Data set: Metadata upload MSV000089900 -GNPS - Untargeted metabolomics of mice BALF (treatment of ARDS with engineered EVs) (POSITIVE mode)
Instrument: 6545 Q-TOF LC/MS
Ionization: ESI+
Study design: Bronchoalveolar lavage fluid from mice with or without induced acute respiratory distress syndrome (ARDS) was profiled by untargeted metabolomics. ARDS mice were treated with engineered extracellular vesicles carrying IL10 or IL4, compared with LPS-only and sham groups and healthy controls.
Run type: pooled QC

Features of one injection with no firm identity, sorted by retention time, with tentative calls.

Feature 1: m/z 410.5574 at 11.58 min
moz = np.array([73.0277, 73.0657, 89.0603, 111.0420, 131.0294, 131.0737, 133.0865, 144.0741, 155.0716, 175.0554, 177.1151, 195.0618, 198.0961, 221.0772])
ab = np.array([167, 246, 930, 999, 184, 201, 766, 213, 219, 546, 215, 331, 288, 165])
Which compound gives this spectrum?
Formula: undetermined. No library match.

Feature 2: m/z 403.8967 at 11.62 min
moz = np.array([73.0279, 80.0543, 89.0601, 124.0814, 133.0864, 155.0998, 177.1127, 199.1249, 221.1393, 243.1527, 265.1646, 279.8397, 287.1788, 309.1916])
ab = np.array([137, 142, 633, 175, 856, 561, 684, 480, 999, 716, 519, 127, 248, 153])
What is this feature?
Formula: undetermined. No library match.

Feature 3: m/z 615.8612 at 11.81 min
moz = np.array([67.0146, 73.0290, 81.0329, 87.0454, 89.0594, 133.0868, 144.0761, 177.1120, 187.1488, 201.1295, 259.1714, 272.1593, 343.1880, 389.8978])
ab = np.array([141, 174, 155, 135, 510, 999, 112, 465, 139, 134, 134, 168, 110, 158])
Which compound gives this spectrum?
Formula: undetermined. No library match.

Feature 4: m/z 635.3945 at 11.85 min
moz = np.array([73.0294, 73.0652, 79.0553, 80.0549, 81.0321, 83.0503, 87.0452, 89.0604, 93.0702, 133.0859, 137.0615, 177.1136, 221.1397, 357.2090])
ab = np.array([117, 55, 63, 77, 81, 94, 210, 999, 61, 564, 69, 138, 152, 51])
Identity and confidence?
Formula: undetermined. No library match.

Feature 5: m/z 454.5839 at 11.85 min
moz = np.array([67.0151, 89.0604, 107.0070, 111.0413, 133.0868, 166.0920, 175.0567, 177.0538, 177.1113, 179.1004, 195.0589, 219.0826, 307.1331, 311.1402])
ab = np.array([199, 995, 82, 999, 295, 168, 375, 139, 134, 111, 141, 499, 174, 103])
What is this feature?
Formula: undetermined. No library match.

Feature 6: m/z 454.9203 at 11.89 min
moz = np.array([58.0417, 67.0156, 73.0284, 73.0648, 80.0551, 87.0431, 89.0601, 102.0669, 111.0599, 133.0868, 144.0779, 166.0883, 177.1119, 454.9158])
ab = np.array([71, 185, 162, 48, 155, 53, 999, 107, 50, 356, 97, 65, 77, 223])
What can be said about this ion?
Formula: undetermined. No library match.

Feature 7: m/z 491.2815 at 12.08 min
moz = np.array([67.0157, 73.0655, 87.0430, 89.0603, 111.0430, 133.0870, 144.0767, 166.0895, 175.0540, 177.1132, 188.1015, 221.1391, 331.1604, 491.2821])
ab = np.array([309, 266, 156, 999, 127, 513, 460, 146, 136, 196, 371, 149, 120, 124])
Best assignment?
Formula: undetermined. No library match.

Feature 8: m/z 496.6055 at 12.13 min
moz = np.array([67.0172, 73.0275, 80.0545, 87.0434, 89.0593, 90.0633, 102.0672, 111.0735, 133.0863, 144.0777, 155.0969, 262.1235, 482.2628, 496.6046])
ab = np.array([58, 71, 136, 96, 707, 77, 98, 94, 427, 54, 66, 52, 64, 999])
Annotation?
Formula: undetermined. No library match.

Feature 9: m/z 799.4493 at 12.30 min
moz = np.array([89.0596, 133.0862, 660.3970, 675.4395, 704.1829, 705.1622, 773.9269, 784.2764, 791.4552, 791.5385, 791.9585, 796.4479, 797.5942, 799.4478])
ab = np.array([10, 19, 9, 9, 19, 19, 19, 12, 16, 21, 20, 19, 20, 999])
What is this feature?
Formula: undetermined. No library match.

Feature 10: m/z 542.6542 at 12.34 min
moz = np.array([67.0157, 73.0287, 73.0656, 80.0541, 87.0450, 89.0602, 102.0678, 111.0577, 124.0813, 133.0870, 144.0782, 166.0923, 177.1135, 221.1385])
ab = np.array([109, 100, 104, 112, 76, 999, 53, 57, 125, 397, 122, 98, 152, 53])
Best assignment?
Formula: undetermined. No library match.

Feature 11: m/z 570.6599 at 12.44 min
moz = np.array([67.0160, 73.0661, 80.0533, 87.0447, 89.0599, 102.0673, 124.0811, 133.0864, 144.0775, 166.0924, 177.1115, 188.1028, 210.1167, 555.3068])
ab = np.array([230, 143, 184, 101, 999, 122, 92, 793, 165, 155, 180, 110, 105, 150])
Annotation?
Formula: undetermined. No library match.

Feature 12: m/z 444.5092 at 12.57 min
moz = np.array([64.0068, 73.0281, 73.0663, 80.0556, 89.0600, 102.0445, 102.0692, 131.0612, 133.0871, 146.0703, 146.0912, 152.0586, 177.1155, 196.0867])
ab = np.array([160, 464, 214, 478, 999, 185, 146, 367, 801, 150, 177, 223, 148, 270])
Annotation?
Formula: undetermined. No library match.

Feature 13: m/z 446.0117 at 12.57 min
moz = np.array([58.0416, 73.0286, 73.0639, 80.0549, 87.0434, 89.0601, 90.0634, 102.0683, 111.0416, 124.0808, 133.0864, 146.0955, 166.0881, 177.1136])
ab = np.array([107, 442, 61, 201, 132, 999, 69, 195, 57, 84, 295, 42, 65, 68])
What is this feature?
Formula: undetermined. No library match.

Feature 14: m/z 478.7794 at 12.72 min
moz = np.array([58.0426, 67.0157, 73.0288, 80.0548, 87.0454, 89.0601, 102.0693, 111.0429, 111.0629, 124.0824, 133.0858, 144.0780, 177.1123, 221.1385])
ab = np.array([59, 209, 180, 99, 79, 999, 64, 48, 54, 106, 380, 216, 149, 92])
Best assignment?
Formula: undetermined. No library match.

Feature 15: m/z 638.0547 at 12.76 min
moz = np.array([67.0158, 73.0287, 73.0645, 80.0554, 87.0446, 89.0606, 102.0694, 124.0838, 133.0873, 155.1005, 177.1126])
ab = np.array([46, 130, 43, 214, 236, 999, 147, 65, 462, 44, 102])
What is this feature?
Formula: undetermined. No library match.
